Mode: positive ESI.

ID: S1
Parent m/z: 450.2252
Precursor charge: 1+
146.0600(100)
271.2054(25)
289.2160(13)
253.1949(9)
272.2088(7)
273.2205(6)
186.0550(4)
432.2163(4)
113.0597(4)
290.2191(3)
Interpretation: Best ion formula, uncertain: C27H32NO5+. Retention 336 s.
Assigned peaks: 146.0600 C9H8NO+ | 186.0550 C11H8NO2+ | 253.1949 C19H25+ | 271.2054 C19H27O+

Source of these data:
Organism: Ovis aries
Acquired on: Q Exactive
Sample metadata: method: LC-MS/MS, Q Exactive, DDA; extract: 50% methanol; material: feces
Project: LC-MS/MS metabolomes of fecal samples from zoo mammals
